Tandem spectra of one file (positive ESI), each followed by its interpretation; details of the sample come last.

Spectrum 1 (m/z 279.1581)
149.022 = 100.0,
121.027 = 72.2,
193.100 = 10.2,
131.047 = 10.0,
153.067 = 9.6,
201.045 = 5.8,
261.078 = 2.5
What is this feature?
[M+H]+ of C16H22O4; a weak lead is Dibutyl phthalate, CCCCOC(=O)c1ccccc1C(=O)OCCCC or something close to it. Class: Benzene and substituted derivatives. Estimated probability 0.56. Retention 23.7 min.
Peak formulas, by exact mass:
- 121.027 C7H5O2+
- 149.022 C8H5O3+
- 193.100 C15H13+ (loss of CH10O4)
Chance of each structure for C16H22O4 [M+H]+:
- Dibutyl phthalate, CCCCOC(=O)c1ccccc1C(=O)OCCCC (56%)
- Diisobutyl phthalate, CC(C)COC(=O)c1ccccc1C(=O)OCC(C)C (11%)
- 2-Methyl butyl propyl phthalate, CCCOC(=O)c1ccccc1C(=O)OCC(C)CC (3%)
- Butyl isobutyl phthalate, CCCCOC(=O)c1ccccc1C(=O)OCC(C)C (3%)
- other (27%)

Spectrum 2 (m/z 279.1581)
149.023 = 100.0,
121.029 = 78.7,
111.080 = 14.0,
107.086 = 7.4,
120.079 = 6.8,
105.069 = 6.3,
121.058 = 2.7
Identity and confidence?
[M+H]+ of C16H22O4; a weak lead is Dibutyl phthalate, CCCCOC(=O)c1ccccc1C(=O)OCCCC or something close to it. Class: Benzene and substituted derivatives. Estimated probability 0.56. Retention 22.6 min.
Peak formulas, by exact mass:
- 105.069 C8H9+
- 107.086 C8H11+
- 111.080 C7H11O+
- 121.029 C7H5O2+
- 149.023 C8H5O3+
Chance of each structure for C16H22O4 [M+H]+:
- Dibutyl phthalate, CCCCOC(=O)c1ccccc1C(=O)OCCCC (56%)
- Diisobutyl phthalate, CC(C)COC(=O)c1ccccc1C(=O)OCC(C)C (14%)
- other (30%)

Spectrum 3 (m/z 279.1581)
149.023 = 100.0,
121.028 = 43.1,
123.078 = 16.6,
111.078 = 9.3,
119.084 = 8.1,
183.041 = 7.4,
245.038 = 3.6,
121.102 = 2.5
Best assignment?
Likely Dibutyl phthalate, CCCCOC(=O)c1ccccc1C(=O)OCCCC or a close isomer (C16H22O4, [M+H]+). Class: Benzene and substituted derivatives. Estimated probability 0.77. Retention 23.1 min.
Peak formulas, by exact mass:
- 119.084 C9H11+
- 121.028 C7H5O2+
- 149.023 C8H5O3+
Chance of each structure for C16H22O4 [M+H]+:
- Dibutyl phthalate, CCCCOC(=O)c1ccccc1C(=O)OCCCC (77%)
- Diisobutyl phthalate, CC(C)COC(=O)c1ccccc1C(=O)OCC(C)C (4%)
- other (19%)

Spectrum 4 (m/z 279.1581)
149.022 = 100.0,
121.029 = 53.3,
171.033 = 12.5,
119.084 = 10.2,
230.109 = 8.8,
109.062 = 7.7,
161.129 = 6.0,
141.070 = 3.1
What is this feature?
[M+H]+ of C16H22O4; a weak lead is Dibutyl phthalate, CCCCOC(=O)c1ccccc1C(=O)OCCCC or something close to it. Class: Benzene and substituted derivatives. Estimated probability 0.56. Retention 23.8 min.
Peak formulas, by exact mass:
- 119.084 C9H11+
- 121.029 C7H5O2+
- 149.022 C8H5O3+
Chance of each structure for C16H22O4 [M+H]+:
- Dibutyl phthalate, CCCCOC(=O)c1ccccc1C(=O)OCCCC (56%)
- Diisobutyl phthalate, CC(C)COC(=O)c1ccccc1C(=O)OCC(C)C (10%)
- other (34%)

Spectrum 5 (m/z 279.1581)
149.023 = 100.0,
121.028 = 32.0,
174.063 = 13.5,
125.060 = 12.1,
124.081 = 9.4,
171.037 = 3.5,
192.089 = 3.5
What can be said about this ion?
[M+H]+ of C16H22O4; a weak lead is Dibutyl phthalate, CCCCOC(=O)c1ccccc1C(=O)OCCCC or something close to it. Class: Benzene and substituted derivatives. Estimated probability 0.56. Retention 24.6 min.
Peak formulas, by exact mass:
- 121.028 C7H5O2+
- 125.060 C7H9O2+
- 149.023 C8H5O3+
Chance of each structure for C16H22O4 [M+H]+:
- Dibutyl phthalate, CCCCOC(=O)c1ccccc1C(=O)OCCCC (56%)
- Diisobutyl phthalate, CC(C)COC(=O)c1ccccc1C(=O)OCC(C)C (9%)
- Butyl isobutyl phthalate, CCCCOC(=O)c1ccccc1C(=O)OCC(C)C (3%)
- Octyl hydrogen phthalate, CCCCCCCCOC(=O)c1ccccc1C(=O)O (3%)
- other (29%)

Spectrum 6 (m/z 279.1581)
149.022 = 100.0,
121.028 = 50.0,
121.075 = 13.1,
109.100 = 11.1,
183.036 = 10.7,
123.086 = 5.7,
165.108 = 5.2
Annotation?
[M+H]+ of C16H22O4; a weak lead is Dibutyl phthalate, CCCCOC(=O)c1ccccc1C(=O)OCCCC or something close to it. Class: Benzene and substituted derivatives. Estimated probability 0.56. Retention 22.7 min.
Peak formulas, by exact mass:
- 109.100 C8H13+
- 121.028 C7H5O2+
- 149.022 C8H5O3+
Chance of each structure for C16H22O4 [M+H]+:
- Dibutyl phthalate, CCCCOC(=O)c1ccccc1C(=O)OCCCC (56%)
- Diisobutyl phthalate, CC(C)COC(=O)c1ccccc1C(=O)OCC(C)C (8%)
- other (36%)

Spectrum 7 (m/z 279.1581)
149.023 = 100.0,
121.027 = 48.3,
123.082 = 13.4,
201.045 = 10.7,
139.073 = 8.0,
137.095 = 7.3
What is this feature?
[M+H]+ of C16H22O4; a weak lead is Dibutyl phthalate, CCCCOC(=O)c1ccccc1C(=O)OCCCC or something close to it. Estimated probability 0.56. Retention 23.2 min.
Peak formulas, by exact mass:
- 121.027 C7H5O2+
- 137.095 C9H13O+
- 149.023 C8H5O3+
Chance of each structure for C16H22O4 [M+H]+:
- Dibutyl phthalate, CCCCOC(=O)c1ccccc1C(=O)OCCCC (56%)
- Diisobutyl phthalate, CC(C)COC(=O)c1ccccc1C(=O)OCC(C)C (8%)
- other (36%)

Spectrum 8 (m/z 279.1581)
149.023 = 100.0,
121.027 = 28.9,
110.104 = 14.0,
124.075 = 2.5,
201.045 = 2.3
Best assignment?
Likely formula C16H22O4 ([M+H]+, ion C16H23O4+). Class: Benzene and substituted derivatives. Estimated probability 0.88. Retention 23.4 min.
Peak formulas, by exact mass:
- 121.027 C7H5O2+
- 149.023 C8H5O3+
Chance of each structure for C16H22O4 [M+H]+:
- Dibutyl phthalate, CCCCOC(=O)c1ccccc1C(=O)OCCCC (32%)
- Diisobutyl phthalate, CC(C)COC(=O)c1ccccc1C(=O)OCC(C)C (8%)
- other (60%)

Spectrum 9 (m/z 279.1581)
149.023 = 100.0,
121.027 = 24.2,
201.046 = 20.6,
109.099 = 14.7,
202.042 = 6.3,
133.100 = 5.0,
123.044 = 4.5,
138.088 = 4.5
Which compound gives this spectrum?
Likely Dibutyl phthalate, CCCCOC(=O)c1ccccc1C(=O)OCCCC or a close isomer (C16H22O4, [M+H]+). Class: Benzene and substituted derivatives. Estimated probability 0.77. Retention 23.6 min.
Peak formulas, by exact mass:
- 109.099 C8H13+
- 121.027 C7H5O2+
- 123.044 C7H7O2+
- 149.023 C8H5O3+
Chance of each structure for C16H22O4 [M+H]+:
- Dibutyl phthalate, CCCCOC(=O)c1ccccc1C(=O)OCCCC (77%)
- Diisobutyl phthalate, CC(C)COC(=O)c1ccccc1C(=O)OCC(C)C (5%)
- other (18%)

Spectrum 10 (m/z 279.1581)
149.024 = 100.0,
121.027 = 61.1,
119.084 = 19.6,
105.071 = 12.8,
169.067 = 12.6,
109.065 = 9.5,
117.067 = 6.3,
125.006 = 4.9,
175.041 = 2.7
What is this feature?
Likely Dibutyl phthalate, CCCCOC(=O)c1ccccc1C(=O)OCCCC or a close isomer (C16H22O4, [M+H]+). Class: Benzene and substituted derivatives. Estimated probability 0.77. Retention 24.6 min.
Peak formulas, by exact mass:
- 105.071 C8H9+
- 109.065 C7H9O+
- 119.084 C9H11+
- 121.027 C7H5O2+
- 149.024 C8H5O3+
Chance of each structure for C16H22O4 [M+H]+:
- Dibutyl phthalate, CCCCOC(=O)c1ccccc1C(=O)OCCCC (77%)
- Diisobutyl phthalate, CC(C)COC(=O)c1ccccc1C(=O)OCC(C)C (4%)
- other (19%)

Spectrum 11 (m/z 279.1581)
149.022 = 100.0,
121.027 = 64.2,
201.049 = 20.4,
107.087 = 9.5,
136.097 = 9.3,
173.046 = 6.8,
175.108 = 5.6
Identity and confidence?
[M+H]+ of C16H22O4; a weak lead is Dibutyl phthalate, CCCCOC(=O)c1ccccc1C(=O)OCCCC or something close to it. Class: Benzene and substituted derivatives. Estimated probability 0.56. Retention 22.4 min.
Peak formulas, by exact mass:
- 121.027 C7H5O2+
- 149.022 C8H5O3+
Chance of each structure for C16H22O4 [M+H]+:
- Dibutyl phthalate, CCCCOC(=O)c1ccccc1C(=O)OCCCC (56%)
- Diisobutyl phthalate, CC(C)COC(=O)c1ccccc1C(=O)OCC(C)C (7%)
- other (37%)

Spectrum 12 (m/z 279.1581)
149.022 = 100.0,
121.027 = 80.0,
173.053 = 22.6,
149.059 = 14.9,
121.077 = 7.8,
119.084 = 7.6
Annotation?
[M+H]+ of C16H22O4; a weak lead is Dibutyl phthalate, CCCCOC(=O)c1ccccc1C(=O)OCCCC or something close to it. Class: Benzene and substituted derivatives. Estimated probability 0.56. Retention 24.5 min.
Peak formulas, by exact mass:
- 119.084 C9H11+
- 121.027 C7H5O2+
- 149.022 C8H5O3+
- 149.059 C9H9O2+
Chance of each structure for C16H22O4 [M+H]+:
- Dibutyl phthalate, CCCCOC(=O)c1ccccc1C(=O)OCCCC (56%)
- Diisobutyl phthalate, CC(C)COC(=O)c1ccccc1C(=O)OCC(C)C (9%)
- other (35%)

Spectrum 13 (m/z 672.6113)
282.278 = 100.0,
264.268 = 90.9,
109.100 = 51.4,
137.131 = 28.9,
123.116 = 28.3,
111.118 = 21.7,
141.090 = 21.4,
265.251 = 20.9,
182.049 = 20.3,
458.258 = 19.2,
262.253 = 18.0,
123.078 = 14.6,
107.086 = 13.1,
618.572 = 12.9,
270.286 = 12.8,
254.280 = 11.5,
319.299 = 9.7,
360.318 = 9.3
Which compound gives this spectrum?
Fragments with one fitting formula: 123.116 C9H15+, 107.086 C8H11+. Formula: undetermined. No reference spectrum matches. Retention 22.5 min.

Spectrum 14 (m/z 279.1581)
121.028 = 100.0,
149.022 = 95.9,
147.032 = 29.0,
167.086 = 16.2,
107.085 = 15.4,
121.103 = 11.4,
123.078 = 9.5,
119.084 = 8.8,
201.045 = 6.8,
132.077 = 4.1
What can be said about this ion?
[M+H]+ of C16H22O4; a weak lead is Dibutyl phthalate, CCCCOC(=O)c1ccccc1C(=O)OCCCC or something close to it. Class: Benzene and substituted derivatives. Estimated probability 0.65. Retention 23.5 min.
Peak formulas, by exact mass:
- 107.085 C8H11+
- 119.084 C9H11+
- 121.028 C7H5O2+
- 149.022 C8H5O3+
- 167.086 C13H11+
Chance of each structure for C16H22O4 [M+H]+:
- Dibutyl phthalate, CCCCOC(=O)c1ccccc1C(=O)OCCCC (29%)
- Diisobutyl phthalate, CC(C)COC(=O)c1ccccc1C(=O)OCC(C)C (7%)
- Butyl isobutyl phthalate, CCCCOC(=O)c1ccccc1C(=O)OCC(C)C (5%)
- 2-Methyl butyl propyl phthalate, CCCOC(=O)c1ccccc1C(=O)OCC(C)CC (4%)
- Octyl hydrogen phthalate, CCCCCCCCOC(=O)c1ccccc1C(=O)O (3%)
- other (52%)

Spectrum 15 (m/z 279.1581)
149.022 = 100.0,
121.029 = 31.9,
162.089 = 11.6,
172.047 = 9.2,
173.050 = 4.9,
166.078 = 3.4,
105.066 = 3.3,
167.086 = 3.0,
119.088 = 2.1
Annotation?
Likely Dibutyl phthalate, CCCCOC(=O)c1ccccc1C(=O)OCCCC or a close isomer (C16H22O4, [M+H]+). Estimated probability 0.77. Retention 23.2 min.
Peak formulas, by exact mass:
- 121.029 C7H5O2+
- 149.022 C8H5O3+
Chance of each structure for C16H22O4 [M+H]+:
- Dibutyl phthalate, CCCCOC(=O)c1ccccc1C(=O)OCCCC (77%)
- Diisobutyl phthalate, CC(C)COC(=O)c1ccccc1C(=O)OCC(C)C (5%)
- MEHP, CCCCC(CC)COC(=O)c1ccccc1C(=O)O (3%)
- other (15%)

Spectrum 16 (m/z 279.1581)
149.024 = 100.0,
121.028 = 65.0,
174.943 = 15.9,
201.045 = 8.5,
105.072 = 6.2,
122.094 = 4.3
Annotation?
[M+H]+ of C16H22O4; a weak lead is Dibutyl phthalate, CCCCOC(=O)c1ccccc1C(=O)OCCCC or something close to it. Class: Benzene and substituted derivatives. Estimated probability 0.56. Retention 23.1 min.
Peak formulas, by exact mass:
- 121.028 C7H5O2+
- 149.024 C8H5O3+
Chance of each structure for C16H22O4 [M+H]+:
- Dibutyl phthalate, CCCCOC(=O)c1ccccc1C(=O)OCCCC (56%)
- Diisobutyl phthalate, CC(C)COC(=O)c1ccccc1C(=O)OCC(C)C (11%)
- 2-Methyl butyl propyl phthalate, CCCOC(=O)c1ccccc1C(=O)OCC(C)CC (3%)
- other (30%)

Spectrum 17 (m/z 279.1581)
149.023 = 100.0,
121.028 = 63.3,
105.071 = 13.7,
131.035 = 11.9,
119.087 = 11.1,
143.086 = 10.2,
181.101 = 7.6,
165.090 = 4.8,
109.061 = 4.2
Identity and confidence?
Likely Diisobutyl phthalate, CC(C)COC(=O)c1ccccc1C(=O)OCC(C)C or a close isomer (C16H22O4, [M+H]+). Class: Benzene and substituted derivatives. Estimated probability 0.77. Retention 23.3 min.
Peak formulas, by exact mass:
- 121.028 C7H5O2+
- 131.035 C5H7O4+
- 143.086 C11H11+
- 149.023 C8H5O3+
- 165.090 C10H13O2+
- 181.101 C14H13+ (loss of C2H10O4)
Chance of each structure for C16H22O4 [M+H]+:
- Diisobutyl phthalate, CC(C)COC(=O)c1ccccc1C(=O)OCC(C)C (77%)
- Dibutyl phthalate, CCCCOC(=O)c1ccccc1C(=O)OCCCC (12%)
- other (11%)

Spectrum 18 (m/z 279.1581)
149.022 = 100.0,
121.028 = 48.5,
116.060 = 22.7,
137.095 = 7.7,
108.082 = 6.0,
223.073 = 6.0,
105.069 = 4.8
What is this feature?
[M+H]+ of C16H22O4; a weak lead is Dibutyl phthalate, CCCCOC(=O)c1ccccc1C(=O)OCCCC or something close to it. Class: Benzene and substituted derivatives. Estimated probability 0.56. Retention 22.6 min.
Peak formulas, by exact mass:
- 105.069 C8H9+
- 121.028 C7H5O2+
- 137.095 C9H13O+
- 149.022 C8H5O3+
Chance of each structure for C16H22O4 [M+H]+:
- Dibutyl phthalate, CCCCOC(=O)c1ccccc1C(=O)OCCCC (56%)
- Diisobutyl phthalate, CC(C)COC(=O)c1ccccc1C(=O)OCC(C)C (8%)
- other (36%)

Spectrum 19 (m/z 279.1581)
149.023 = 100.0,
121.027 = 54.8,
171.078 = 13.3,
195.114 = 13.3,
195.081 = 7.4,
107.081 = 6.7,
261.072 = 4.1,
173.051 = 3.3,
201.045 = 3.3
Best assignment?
[M+H]+ of C16H22O4; a weak lead is Dibutyl phthalate, CCCCOC(=O)c1ccccc1C(=O)OCCCC or something close to it. Class: Benzene and substituted derivatives. Estimated probability 0.56. Retention 23.6 min.
Peak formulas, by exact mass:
- 121.027 C7H5O2+
- 149.023 C8H5O3+
- 195.081 C14H11O+ (loss of C2H12O3)
Chance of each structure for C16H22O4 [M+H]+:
- Dibutyl phthalate, CCCCOC(=O)c1ccccc1C(=O)OCCCC (56%)
- Diisobutyl phthalate, CC(C)COC(=O)c1ccccc1C(=O)OCC(C)C (9%)
- other (35%)

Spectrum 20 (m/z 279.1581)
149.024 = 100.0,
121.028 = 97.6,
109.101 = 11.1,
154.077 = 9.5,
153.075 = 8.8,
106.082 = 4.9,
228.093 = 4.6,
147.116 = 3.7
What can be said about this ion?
Likely formula C16H22O4 ([M+H]+, ion C16H23O4+). Class: Benzene and substituted derivatives. This scan alone may not settle the call. Estimated probability 0.90. Retention 22.7 min.
Peak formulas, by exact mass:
- 109.101 C8H13+
- 121.028 C7H5O2+
Chance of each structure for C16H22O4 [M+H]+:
- Dibutyl phthalate, CCCCOC(=O)c1ccccc1C(=O)OCCCC (42%)
- Diisobutyl phthalate, CC(C)COC(=O)c1ccccc1C(=O)OCC(C)C (9%)
- other (49%)

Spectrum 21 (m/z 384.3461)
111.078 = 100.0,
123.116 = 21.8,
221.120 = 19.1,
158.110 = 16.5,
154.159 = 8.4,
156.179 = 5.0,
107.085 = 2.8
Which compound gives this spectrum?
Fragments with one fitting formula: 154.159 C10H20N+, 123.116 C9H15+. Formula: undetermined. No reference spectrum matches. Retention 24.3 min.

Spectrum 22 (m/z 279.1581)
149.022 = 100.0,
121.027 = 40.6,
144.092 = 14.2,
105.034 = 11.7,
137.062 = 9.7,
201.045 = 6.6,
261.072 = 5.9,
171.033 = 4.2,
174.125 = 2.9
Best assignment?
Likely Dibutyl phthalate, CCCCOC(=O)c1ccccc1C(=O)OCCCC or a close isomer (C16H22O4, [M+H]+). Estimated probability 0.77. Retention 23.8 min.
Peak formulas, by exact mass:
- 105.034 C7H5O+
- 121.027 C7H5O2+
- 149.022 C8H5O3+
Chance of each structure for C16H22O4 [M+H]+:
- Dibutyl phthalate, CCCCOC(=O)c1ccccc1C(=O)OCCCC (77%)
- Diisobutyl phthalate, CC(C)COC(=O)c1ccccc1C(=O)OCC(C)C (6%)
- other (17%)

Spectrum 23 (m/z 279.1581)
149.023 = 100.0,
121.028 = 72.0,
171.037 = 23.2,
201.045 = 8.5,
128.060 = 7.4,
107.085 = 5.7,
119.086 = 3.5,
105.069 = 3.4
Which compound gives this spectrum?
Likely Dibutyl phthalate, CCCCOC(=O)c1ccccc1C(=O)OCCCC or a close isomer (C16H22O4, [M+H]+). Estimated probability 0.77. Retention 24.0 min.
Peak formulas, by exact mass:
- 107.085 C8H11+
- 121.028 C7H5O2+
- 149.023 C8H5O3+
Chance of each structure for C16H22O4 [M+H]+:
- Dibutyl phthalate, CCCCOC(=O)c1ccccc1C(=O)OCCCC (77%)
- Diisobutyl phthalate, CC(C)COC(=O)c1ccccc1C(=O)OCC(C)C (8%)
- other (15%)

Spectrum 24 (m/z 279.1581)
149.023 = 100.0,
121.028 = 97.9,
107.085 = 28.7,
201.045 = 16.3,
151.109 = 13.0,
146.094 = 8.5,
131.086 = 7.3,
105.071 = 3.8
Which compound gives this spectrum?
[M+H]+ of C16H22O4; a weak lead is Dibutyl phthalate, CCCCOC(=O)c1ccccc1C(=O)OCCCC or something close to it. Estimated probability 0.66. Retention 24.5 min.
Peak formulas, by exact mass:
- 107.085 C8H11+
- 121.028 C7H5O2+
- 131.086 C10H11+
- 149.023 C8H5O3+
Chance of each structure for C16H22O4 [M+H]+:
- Dibutyl phthalate, CCCCOC(=O)c1ccccc1C(=O)OCCCC (66%)
- other (34%)

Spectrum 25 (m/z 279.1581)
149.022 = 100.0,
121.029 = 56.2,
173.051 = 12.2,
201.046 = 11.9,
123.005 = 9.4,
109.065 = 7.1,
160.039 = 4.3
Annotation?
[M+H]+ of C16H22O4; a weak lead is Dibutyl phthalate, CCCCOC(=O)c1ccccc1C(=O)OCCCC or something close to it. Estimated probability 0.56. Retention 24.6 min.
Peak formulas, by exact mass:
- 109.065 C7H9O+
- 121.029 C7H5O2+
- 149.022 C8H5O3+
Chance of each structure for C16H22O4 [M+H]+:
- Dibutyl phthalate, CCCCOC(=O)c1ccccc1C(=O)OCCCC (56%)
- Diisobutyl phthalate, CC(C)COC(=O)c1ccccc1C(=O)OCC(C)C (13%)
- other (31%)

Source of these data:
Organism or sample type: Oldenlandia diffusa
MS platform: 6545 Q-TOF LC/MS
Preparation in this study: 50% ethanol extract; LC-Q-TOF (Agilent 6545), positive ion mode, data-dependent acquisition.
Sample metadata: material: herbal medicine (traditional Chinese medicine) extract; extract: 50% ethanol
Data set: TCM BHSSC 50% EtOH extract Positive ion data
Tags: TCM, 50% EtOH extract
